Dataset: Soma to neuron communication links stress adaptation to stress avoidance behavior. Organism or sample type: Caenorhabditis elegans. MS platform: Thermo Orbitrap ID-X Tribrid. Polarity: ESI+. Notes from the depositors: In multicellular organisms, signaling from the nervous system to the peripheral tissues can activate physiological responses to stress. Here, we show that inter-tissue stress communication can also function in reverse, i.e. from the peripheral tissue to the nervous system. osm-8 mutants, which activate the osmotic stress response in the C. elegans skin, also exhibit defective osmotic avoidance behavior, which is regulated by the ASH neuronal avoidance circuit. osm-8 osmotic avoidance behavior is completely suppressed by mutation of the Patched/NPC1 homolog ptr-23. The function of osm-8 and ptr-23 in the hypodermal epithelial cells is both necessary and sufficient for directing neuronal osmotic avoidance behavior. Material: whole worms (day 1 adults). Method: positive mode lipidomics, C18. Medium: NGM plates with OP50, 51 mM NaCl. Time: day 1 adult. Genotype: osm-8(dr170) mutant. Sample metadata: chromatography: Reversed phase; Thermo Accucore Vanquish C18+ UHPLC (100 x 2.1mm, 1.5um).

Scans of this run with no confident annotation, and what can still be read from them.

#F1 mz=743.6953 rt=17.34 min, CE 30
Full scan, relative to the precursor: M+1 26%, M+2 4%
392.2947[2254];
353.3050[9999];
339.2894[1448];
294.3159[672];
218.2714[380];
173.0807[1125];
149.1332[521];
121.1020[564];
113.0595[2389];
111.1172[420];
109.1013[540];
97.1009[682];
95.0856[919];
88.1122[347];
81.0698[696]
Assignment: Fragments with one fitting formula: 173.0807 C8H13O4+, 113.0595 C6H9O2+, 109.1013 C8H13+, 97.1009 C7H13+, 95.0856 C7H11+, 81.0698 C6H9+.

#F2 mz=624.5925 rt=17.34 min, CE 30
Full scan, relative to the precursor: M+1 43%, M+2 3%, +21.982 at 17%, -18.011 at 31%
588.5791[2126];
339.8303[893];
331.9890[928];
331.8167[877];
268.2632[1171] = C17H34NO+;
250.2526[9999] = C17H32N+;
238.2534[2359] = C16H32N+;
213.8212[1060];
73.9873[881] = CNO3+;
68.8834[1005]
Assignment: Likely formula C39H77NO4 ([M+H]+, ion C39H78NO4+). Confidence 0.96.

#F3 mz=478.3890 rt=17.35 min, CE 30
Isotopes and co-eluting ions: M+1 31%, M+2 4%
280.7071[325];
135.0561[312];
97.0646[298];
88.1119[9999] = C5H14N+;
59.0603[500]
Assignment: Ion formula probably C29H52NO4+. Confidence 0.76.

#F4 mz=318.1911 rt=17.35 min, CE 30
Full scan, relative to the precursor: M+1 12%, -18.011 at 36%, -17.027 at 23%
115.0750[8817] = C6H11O2+;
113.0596[9999] = C6H9O2+;
99.0436[9438] = C5H7O2+;
97.0650[8520] = C6H9O+
Assignment: Ion formula probably C15H28NO6+. Confidence 0.85.

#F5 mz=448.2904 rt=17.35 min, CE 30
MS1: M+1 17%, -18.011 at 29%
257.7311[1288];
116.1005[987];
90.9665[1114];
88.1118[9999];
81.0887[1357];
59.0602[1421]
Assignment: Fragments with one fitting formula: 88.1118 C5H14N+, 59.0602 C2H7N2+.

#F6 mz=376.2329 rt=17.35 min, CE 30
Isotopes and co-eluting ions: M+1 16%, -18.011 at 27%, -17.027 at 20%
92.1046[2866];
88.1120[9999] = C5H14N+;
59.0603[3779];
58.0587[2632]
Assignment: Ion formula probably C18H34NO7+. A better scan would help confirm this. Confidence 0.83.

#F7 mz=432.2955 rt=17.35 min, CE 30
396.6750[1504];
350.8080[1543];
303.9567[1761];
199.0278[1435];
133.9082[1586];
119.0859[1808] = C9H11+;
98.0183[1415];
88.1118[9999] = C5H14N+;
59.0605[1726]
Assignment: Ion formula probably C22H42NO7+. A better scan would help confirm this. Confidence 0.71. The spectrum may be mixed.

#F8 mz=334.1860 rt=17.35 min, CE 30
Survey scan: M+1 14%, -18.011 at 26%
236.7615[4296];
113.0597[7865] = C6H9O2+;
101.0603[4079] = C5H9O2+;
97.0647[9999] = C6H9O+
Assignment: Ion formula probably C15H28NO7+. A better scan would help confirm this. Confidence 0.88.

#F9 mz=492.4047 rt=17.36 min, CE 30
334.4098[1434];
111.1174[1113] = C8H15+;
109.1026[1335];
102.1275[9999] = C6H16N+;
88.1124[2309] = C5H14N+;
73.1021[1368];
59.0605[2759]
Assignment: Ion formula probably C30H54NO4+. Confidence 0.65. The spectrum may be mixed.

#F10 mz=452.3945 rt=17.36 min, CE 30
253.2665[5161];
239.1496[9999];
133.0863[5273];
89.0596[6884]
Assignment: Likely formula C24H50O6 ([M+NH4]+, ion C24H54NO6+). The spectrum may be mixed.

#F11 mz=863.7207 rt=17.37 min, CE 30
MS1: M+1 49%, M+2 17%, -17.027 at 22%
184.0732[9999] = C5H15NO4P+;
184.0517[303]
Assignment: Ion formula probably C48H100N2O8P+. Confidence 0.65.

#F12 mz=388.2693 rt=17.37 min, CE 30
375.3155[1777];
238.0530[1599];
89.9860[1557];
88.1119[9999] = C5H14N+;
59.0603[2527]
Assignment: Ion formula probably C20H38NO6+. This ion alone may not settle the call. Confidence 0.60. The spectrum may be mixed.

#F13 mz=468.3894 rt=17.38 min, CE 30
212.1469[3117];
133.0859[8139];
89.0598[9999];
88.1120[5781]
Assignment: Ion formula probably C24H54NO7+. A better scan would help confirm this. Confidence 0.70. The spectrum may be mixed.

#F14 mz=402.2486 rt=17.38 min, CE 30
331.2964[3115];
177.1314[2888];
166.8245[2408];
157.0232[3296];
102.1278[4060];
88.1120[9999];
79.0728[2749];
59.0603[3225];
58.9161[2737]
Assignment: Fragments with one fitting formula: 102.1278 C6H16N+, 88.1120 C5H14N+, 59.0603 C2H7N2+. The spectrum may be mixed.

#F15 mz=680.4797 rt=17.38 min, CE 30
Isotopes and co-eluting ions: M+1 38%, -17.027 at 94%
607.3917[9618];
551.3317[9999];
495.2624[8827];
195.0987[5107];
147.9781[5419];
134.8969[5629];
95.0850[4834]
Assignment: Ion formula probably C42H67NO4P+. A better scan would help confirm this.

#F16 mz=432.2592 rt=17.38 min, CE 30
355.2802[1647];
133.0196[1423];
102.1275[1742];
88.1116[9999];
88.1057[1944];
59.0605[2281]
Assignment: Fragments with one fitting formula: 102.1275 C6H16N+, 88.1116 C5H14N+, 59.0605 C2H7N2+. The spectrum may be mixed.

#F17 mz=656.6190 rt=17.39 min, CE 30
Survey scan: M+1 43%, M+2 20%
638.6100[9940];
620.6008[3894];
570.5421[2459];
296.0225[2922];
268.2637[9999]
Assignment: Likely the lipid Cer 40:0;O4 (C40H81NO5, [M+H]+).

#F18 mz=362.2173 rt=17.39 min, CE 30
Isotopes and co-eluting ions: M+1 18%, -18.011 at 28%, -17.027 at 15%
253.8697[5297];
126.8849[4980];
99.0436[7035] = C5H7O2+;
97.0646[9999] = C6H9O+;
88.1120[7099]
Assignment: Ion formula probably C17H32NO7+. Confidence 0.56.

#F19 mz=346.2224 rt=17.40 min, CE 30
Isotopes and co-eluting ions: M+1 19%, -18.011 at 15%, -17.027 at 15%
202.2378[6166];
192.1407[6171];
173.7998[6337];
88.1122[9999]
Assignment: Ion formula probably C17H32NO6+. A better scan would help confirm this. Some main peaks are unassigned, so the spectrum may be mixed.
